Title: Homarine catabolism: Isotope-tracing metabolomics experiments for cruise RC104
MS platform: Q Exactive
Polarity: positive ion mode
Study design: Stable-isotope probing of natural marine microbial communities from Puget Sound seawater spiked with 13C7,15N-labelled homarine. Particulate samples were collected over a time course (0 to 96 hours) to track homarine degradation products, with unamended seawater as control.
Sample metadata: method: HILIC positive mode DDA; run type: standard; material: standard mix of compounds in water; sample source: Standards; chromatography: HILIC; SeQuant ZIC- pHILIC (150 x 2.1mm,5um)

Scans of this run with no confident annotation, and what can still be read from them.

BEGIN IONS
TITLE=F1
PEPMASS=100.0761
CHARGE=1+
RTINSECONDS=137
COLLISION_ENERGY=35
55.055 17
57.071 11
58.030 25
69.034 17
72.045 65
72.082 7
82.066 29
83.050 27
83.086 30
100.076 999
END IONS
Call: Neutral losses: NH3 to 83.050, H2O to 82.066, C2H4 to 72.045, C3H6 to 58.030. Small ions: 82.066 C5H8N+. No formula scored well. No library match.

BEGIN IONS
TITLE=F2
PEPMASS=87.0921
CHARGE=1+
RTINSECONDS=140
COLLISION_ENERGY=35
53.039 36
58.066 29
70.066 999 C4H8N+ (loss of NH3)
87.092 289 C4H11N2+ precursor
END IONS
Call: Ion C4H11N2+, likely [M+H]+ of C4H10N2; structure open. (p = 0.87)

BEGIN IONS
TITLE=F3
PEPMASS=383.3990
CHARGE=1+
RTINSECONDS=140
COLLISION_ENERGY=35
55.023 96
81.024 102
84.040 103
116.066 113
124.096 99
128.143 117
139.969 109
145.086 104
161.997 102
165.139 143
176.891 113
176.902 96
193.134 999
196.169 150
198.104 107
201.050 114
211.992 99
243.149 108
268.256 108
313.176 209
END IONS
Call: Small ions: 165.139 C10H17N2+, 128.143 C8H18N+. Formula candidates: C24H51N2O+ (score 0.14, explains 28%). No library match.

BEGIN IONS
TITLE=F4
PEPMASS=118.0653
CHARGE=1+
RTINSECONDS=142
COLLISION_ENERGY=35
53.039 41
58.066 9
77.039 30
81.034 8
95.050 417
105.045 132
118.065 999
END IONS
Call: Tentative composition C8H8N+.

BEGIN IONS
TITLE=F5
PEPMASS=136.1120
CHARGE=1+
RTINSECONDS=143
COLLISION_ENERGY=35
91.055 24 C7H7+ (loss of C2H7N)
121.089 20 C8H11N+•
136.112 999 C9H14N+ precursor
END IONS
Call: Composition C9H14N+; not identified further. A better scan would help confirm this. (p = 0.98)

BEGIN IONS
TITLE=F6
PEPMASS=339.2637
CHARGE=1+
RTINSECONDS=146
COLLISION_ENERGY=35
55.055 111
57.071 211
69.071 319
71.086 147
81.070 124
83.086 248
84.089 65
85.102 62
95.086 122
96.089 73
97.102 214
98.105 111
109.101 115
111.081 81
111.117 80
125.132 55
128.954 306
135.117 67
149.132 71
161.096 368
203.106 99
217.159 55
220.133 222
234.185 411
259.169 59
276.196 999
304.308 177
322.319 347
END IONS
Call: Small ions: 149.132 C11H17+, 125.132 C9H17+, 111.117 C8H15+, 111.081 C7H11O+, 109.101 C8H13+, 97.102 C7H13+, 95.086 C7H11+, 85.102 C6H13+, 83.086 C6H11+, 81.070 C6H9+, 71.086 C5H11+. No formula scored well. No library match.

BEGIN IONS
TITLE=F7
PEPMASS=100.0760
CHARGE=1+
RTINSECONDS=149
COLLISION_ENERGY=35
55.055 19 C4H7+ (loss of CH3NO)
57.071 22 C4H9+ (loss of HNCO)
58.030 17 C2H4NO+ (loss of C3H6)
58.066 12 C3H8N+ (loss of C2H2O)
67.910 6
69.034 21 C4H5O+ (loss of CH5N)
72.045 85 C3H6NO+ (loss of C2H4)
72.081 8 C4H10N+ (loss of CO)
75.056 5
77.018 6
82.066 73 C5H8N+ (loss of H2O)
83.025 9
83.050 85 C5H7O+ (loss of NH3)
83.086 28
100.076 999 C5H10NO+ precursor
END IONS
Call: Ion C5H10NO+, likely [M+H]+ of C5H9NO; structure open. (p = 0.87).
Chance of each structure for C5H9NO [M+H]+: Butyl isocyanate, CCCCN=C=O, p=0.16; 4-ethylazetidin-2-one, CCC1CC(=O)N1, p=0.07; not listed, p=0.77

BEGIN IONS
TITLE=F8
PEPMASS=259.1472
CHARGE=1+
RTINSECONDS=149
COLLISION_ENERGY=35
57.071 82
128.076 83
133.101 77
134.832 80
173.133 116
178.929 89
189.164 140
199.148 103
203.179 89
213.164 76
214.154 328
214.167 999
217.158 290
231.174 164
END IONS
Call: Small ions: 133.101 C10H13+. No formula scored well. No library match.

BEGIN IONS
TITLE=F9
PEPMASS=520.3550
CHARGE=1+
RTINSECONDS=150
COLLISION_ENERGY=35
54.029 145
56.990 145
74.056 186
215.106 910
215.119 999
251.047 626 C12H12O4P+
276.860 231
307.109 558 C16H20O4P+
357.670 195
363.172 719 C20H28O4P+
419.234 434
468.887 167
475.298 460 C28H44O4P+ (loss of C2H7N)
520.355 428 C30H51NO4P+ precursor
END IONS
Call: [M+NH4]+ of C30H47O4P; best candidate, uncertain: bis(2,4-ditert-butylphenyl) ethyl phosphate, CCOP(=O)(Oc1ccc(C(C)(C)C)cc1C(C)(C)C)Oc1ccc(C(C)(C)C)cc1C(C)(C)C. A better scan would help confirm this. (p = 0.70).
Chance of each structure for C30H47O4P [M+NH4]+: bis(2,4-ditert-butylphenyl) ethyl phosphate, CCOP(=O)(Oc1ccc(C(C)(C)C)cc1C(C)(C)C)Oc1ccc(C(C)(C)C)cc1C(C)(C)C, p=0.70; not listed, p=0.30

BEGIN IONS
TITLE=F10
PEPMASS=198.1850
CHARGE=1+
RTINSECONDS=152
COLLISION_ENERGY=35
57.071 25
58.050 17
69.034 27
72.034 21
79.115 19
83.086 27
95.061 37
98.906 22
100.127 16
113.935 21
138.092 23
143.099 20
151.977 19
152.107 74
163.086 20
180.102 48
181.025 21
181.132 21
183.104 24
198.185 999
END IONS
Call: Composition C12H24NO+; not identified further. A better scan would help confirm this. The spectrum may be mixed.

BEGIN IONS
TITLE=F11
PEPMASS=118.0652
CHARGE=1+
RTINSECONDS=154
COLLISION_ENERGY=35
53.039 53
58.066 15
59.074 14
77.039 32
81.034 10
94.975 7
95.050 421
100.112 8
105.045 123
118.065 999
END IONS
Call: Tentative composition C8H8N+.

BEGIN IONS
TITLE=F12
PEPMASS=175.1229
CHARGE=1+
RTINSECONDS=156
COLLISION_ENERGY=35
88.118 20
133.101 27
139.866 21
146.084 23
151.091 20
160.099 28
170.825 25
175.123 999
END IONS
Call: Tentative composition C11H15N2+.

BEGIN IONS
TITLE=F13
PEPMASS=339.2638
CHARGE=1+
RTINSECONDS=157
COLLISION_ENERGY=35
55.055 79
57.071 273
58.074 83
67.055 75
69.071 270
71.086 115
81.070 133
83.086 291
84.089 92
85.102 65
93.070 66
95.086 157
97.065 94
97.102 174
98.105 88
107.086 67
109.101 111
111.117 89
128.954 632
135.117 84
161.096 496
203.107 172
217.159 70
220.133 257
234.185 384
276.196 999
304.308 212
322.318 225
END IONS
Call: Small ions: 135.117 C10H15+, 111.117 C8H15+, 109.101 C8H13+, 107.086 C8H11+, 97.102 C7H13+, 97.065 C6H9O+, 95.086 C7H11+, 93.070 C7H9+, 85.102 C6H13+, 83.086 C6H11+, 81.070 C6H9+. No formula scored well. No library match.

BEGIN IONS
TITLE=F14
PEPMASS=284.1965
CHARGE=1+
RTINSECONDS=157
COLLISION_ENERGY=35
63.890 95
88.076 100 C4H10NO+
144.927 156
154.850 98
159.969 91
166.926 87
186.178 96
193.134 420 C11H17N2O+ (loss of C3H9NO2)
208.780 129
221.128 106 C12H17N2O2+ (loss of C2H9NO)
239.139 999 C12H19N2O3+ (loss of C2H7N)
284.198 159 C14H26N3O3+ precursor
END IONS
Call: Tentative composition C14H26N3O3+. (p = 0.86)

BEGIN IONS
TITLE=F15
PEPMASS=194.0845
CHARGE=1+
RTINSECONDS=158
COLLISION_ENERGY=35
56.050 7
58.066 18
59.050 24
62.983 7
70.066 12
71.074 77
72.081 707 C4H10N+
84.081 10
123.011 213 C3H7O3S+ (loss of C4H9N)
135.044 117
141.022 40
147.080 117
148.112 9
164.038 8
166.159 9
194.085 999 C7H16NO3S+ precursor
END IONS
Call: Tentative composition C7H16NO3S+. (p = 0.77)

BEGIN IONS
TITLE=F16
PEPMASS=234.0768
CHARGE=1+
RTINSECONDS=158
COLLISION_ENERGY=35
57.071 12
62.995 8
84.075 10
104.848 8
112.074 177 C4H11NNaO+
128.083 10
128.954 34
133.943 8
144.066 12
144.993 733 C3H6NaO3S+ (loss of C4H11NO)
159.994 11
160.035 31
163.004 34 C3H8NaO4S+ (loss of C4H9N)
178.122 66
184.959 9
186.020 38
187.883 36
206.106 11
210.899 29
218.154 26
218.761 43
234.077 999 C7H17NNaO4S+ precursor
END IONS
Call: [M+Na]+ of C7H17NO4S; best candidate, uncertain: C[N+](C)(CCO)CCCS(=O)(=O)[O-]. Class: Organic sulfonic acids and derivatives. (p = 0.54).
Chance of each structure for C7H17NO4S [M+Na]+: C[N+](C)(CCO)CCCS(=O)(=O)[O-], p=0.54; not listed, p=0.46

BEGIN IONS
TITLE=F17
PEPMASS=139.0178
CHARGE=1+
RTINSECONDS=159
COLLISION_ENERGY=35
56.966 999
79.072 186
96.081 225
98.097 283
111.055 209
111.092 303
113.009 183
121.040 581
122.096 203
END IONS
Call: Likely calcium adduct ion: CaC4H7N2O+. A better scan would help confirm this. (p = 0.90)

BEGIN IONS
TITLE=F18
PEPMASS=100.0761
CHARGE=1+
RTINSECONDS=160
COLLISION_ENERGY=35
55.055 16 C4H7+ (loss of CH3NO)
57.071 9 C4H9+ (loss of HNCO)
58.029 18 C2H4NO+ (loss of C3H6)
58.066 11 C3H8N+ (loss of C2H2O)
69.034 13 C4H5O+ (loss of CH5N)
70.091 7
72.045 79 C3H6NO+ (loss of C2H4)
72.082 17 C4H10N+ (loss of CO)
82.066 41 C5H8N+ (loss of H2O)
83.050 42 C5H7O+ (loss of NH3)
83.086 39
100.076 999 C5H10NO+ precursor
END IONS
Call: Ion C5H10NO+, likely [M+H]+ of C5H9NO; structure open. (p = 0.88).
Chance of each structure for C5H9NO [M+H]+: Butyl isocyanate, CCCCN=C=O, p=0.17; 4-ethylazetidin-2-one, CCC1CC(=O)N1, p=0.07; not listed, p=0.76

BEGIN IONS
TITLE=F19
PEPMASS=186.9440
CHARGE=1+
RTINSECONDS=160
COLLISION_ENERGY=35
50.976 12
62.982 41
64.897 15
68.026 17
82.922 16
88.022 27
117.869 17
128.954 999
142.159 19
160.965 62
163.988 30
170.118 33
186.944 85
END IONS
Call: Reads as inorganic or metal-containing ion. (p = 0.80)
